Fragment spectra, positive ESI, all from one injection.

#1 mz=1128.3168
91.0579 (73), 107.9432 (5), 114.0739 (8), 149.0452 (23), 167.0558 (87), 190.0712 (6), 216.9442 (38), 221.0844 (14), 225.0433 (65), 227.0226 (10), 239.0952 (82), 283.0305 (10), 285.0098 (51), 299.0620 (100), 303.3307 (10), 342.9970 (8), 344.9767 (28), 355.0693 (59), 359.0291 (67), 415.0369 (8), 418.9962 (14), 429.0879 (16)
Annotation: Likely siloxane background ion. RT = 12.2 min

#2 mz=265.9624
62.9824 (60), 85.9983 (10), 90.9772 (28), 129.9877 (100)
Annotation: Likely inorganic or metal-containing ion. RT = 12.8 min

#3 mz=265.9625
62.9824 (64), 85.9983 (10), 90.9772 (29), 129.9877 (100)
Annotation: Likely inorganic or metal-containing ion. RT = 12.4 min

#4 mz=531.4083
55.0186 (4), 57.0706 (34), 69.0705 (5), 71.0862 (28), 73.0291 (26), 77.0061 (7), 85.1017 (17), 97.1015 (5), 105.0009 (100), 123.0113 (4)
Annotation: [M+H]+ of C30H58O5S; probably CCCCCCCCCCCCOC(=O)CCSCCC(=O)OCCCCCCC(O)CCCCC or a near isomer. Likely class: Carboxylic acids and derivatives. RT = 12.5 min.
Structure candidates for C30H58O5S [M+H]+, most likely first: Didodecyl 3,3'-sulphinylbispropionate, CCCCCCCCCCCCOC(=O)CC[S+]([O-])CCC(=O)OCCCCCCCCCCCC 30% | CCCCCCCCCCCCOC(=O)CCSCCC(=O)OCCCCCCC(O)CCCCC 5% | CCCCCCCCCCCCOC(=O)CCSCC(O)C(=O)OCCCCCCCCCCCC 4% | CC(C)CCCCCCCCCOC(=O)CC[S+]([O-])CCC(=O)OCCCCCCCCCC(C)C (in silico) 3% | CCCCCCCCCCCCOC(=O)CCSCCC(=O)OCCCCCCCCCCCCO (in silico) 3% | none of these 55%
Fragment ions: 55.0186 C3H3O+ | 57.0706 C4H9+ | 69.0705 C5H9+ | 71.0862 C5H11+ | 73.0291 C3H5O2+ | 77.0061 C2H5OS+ | 85.1017 C6H13+ | 97.1015 C7H13+ | 105.0009 C3H5O2S+ | 123.0113 C3H7O3S+

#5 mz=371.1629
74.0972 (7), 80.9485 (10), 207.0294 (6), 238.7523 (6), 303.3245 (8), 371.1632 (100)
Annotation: Likely siloxane background ion. This scan alone may not settle the call. RT = 12.1 min

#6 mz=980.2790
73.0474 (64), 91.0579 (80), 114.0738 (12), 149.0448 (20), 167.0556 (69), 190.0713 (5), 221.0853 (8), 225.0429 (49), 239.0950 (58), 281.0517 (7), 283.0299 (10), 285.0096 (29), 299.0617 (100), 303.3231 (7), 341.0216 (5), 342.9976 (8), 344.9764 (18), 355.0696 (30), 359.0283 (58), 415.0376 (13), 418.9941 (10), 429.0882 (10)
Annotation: Likely siloxane background ion. RT = 12.4 min

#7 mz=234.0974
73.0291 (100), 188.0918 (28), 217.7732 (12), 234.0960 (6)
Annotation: C9H16NO6+; most likely C9H15NO6 as [M+H]+. No structure assigned. RT = 12.6 min.
Structure candidates for C9H15NO6 [M+H]+, most likely first: COC(=O)C(O)CC(CC1OCCO1)=NO 11% | CC(O)CC(NC(=O)CCC(=O)O)C(=O)O (in silico) 4% | none of these 85%
Fragment ions: 73.0291 C3H5O2+ | 188.0918 C8H14NO4+ (loss of CH2O2) | 234.0960 C9H16NO6+ precursor

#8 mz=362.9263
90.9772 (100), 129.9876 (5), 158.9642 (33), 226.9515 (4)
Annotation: Probably not a sample metabolite as such: salt cluster ion, C5H5O10Na6+. RT = 12.3 min

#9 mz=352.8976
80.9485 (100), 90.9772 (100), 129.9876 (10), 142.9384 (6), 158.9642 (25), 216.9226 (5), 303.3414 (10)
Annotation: Likely inorganic or metal-containing ion. RT = 12.4 min

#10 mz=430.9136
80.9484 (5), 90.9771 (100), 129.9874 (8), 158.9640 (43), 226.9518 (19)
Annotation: Probably not a sample metabolite as such: salt cluster ion, C6H6O12Na7+. RT = 12.3 min

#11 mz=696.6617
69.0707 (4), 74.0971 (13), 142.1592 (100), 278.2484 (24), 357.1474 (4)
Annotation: Fragments with one fitting formula: 142.1592 C9H20N+, 74.0971 C4H12N+. Formula candidates: C42H86N3O4+ (67% of fragment height). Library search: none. RT = 12.8 min

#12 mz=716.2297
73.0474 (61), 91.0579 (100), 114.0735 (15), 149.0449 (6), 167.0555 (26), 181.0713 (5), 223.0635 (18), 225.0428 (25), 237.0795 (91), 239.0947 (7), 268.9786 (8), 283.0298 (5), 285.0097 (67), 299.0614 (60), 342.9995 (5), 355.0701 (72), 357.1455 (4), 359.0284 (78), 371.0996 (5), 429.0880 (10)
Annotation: Likely siloxane background ion. RT = 12.4 min

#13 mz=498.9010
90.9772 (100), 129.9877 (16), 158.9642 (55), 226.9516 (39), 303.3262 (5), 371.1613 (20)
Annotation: Probably not a sample metabolite as such: salt cluster ion, C7H3O10F6Na6+. RT = 12.8 min

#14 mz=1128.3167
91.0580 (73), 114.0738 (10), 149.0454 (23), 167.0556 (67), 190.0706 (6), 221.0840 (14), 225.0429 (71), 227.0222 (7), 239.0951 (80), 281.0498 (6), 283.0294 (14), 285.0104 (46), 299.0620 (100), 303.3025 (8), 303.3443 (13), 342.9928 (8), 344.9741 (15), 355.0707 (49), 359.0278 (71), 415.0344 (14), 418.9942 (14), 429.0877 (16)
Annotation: Likely siloxane background ion. RT = 12.7 min

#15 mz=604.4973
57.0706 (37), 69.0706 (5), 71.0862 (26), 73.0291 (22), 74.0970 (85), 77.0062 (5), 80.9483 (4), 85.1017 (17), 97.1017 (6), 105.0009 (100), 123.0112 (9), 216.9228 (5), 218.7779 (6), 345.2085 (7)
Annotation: Ion formula probably C34H70NO5S+. RT = 12.5 min.
Fragment ions: 57.0706 C4H9+ | 69.0706 C5H9+ | 71.0862 C5H11+ | 73.0291 C3H5O2+ | 77.0062 C2H5OS+ | 85.1017 C6H13+ | 97.1017 C7H13+ | 105.0009 C3H5O2S+ | 123.0112 C3H7O3S+

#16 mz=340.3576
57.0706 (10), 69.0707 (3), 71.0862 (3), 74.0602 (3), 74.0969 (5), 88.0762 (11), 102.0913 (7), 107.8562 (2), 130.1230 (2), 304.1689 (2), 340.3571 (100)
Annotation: [M+H]+ of C22H45NO; a weak lead is Docosanamide, CCCCCCCCCCCCCCCCCCCCCC(N)=O or something close to it. Likely class: Fatty Acyls. RT = 12.5 min.
Structure candidates for C22H45NO [M+H]+, most likely first: Docosanamide, CCCCCCCCCCCCCCCCCCCCCC(N)=O 61% | none of these 39%
Fragment ions: 57.0706 C4H9+ | 69.0707 C5H9+ | 71.0862 C5H11+ | 74.0602 C3H8NO+ | 74.0969 C4H12N+ | 88.0762 C4H10NO+ | 102.0913 C5H12NO+ | 130.1230 C7H16NO+ | 340.3571 C22H46NO+ precursor

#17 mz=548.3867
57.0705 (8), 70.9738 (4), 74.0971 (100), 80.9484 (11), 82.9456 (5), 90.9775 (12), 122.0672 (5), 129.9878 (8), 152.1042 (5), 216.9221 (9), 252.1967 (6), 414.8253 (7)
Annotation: Fragments with one fitting formula: 74.0971 C4H12N+, 57.0705 C4H9+. No formula scored well. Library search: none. RT = 12.1 min

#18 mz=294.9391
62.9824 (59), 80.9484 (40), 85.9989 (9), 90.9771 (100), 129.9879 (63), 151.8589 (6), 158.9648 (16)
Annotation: Likely inorganic or metal-containing ion. RT = 12.6 min

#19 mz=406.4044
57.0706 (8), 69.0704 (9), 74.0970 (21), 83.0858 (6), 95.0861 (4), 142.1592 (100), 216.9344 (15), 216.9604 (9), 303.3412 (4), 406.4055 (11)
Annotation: The ion is C27H52NO+. RT = 12.7 min.
Structure candidates for C27H51NO [M+H]+, most likely first: N-nonyloctadeca-9,12-dienamide, CCCCCC=CCC=CCCCCCCCC(=O)NCCCCCCCCC 11% | none of these 89%
Fragment ions: 57.0706 C4H9+ | 69.0704 C5H9+ | 74.0970 C4H12N+ | 83.0858 C6H11+ | 95.0861 C7H11+ | 142.1592 C9H20N+ | 406.4055 C27H52NO+ precursor

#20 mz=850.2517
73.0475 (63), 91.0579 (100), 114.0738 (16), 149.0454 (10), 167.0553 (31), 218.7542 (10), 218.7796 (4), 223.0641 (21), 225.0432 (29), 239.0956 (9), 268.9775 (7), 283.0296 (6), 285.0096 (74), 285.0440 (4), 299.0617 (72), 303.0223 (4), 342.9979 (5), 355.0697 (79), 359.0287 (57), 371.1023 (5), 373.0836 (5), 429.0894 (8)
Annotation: Likely siloxane background ion. RT = 12.6 min

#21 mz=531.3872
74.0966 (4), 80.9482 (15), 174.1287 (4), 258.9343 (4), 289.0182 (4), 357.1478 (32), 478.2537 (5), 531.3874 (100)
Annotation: Fragments with one fitting formula: 174.1287 C12H16N+, 74.0966 C4H12N+. No formula scored well. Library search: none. RT = 12.1 min

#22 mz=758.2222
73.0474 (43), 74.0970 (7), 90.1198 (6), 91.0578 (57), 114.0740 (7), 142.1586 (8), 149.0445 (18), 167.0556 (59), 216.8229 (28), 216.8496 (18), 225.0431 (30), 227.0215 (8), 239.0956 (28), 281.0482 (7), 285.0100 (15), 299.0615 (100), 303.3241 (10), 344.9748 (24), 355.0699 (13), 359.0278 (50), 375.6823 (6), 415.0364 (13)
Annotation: Likely siloxane background ion. RT = 12.6 min

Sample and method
Source given for the study: environmental samples
Instrument: Q Exactive HF
Preparation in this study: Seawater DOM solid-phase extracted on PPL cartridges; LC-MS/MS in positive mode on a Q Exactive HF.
Run details: method: LC-MS/MS positive mode, Q Exactive HF; setting: incubation experiment E2; extract: PPL solid-phase extraction; material: seawater dissolved organic matter
Study: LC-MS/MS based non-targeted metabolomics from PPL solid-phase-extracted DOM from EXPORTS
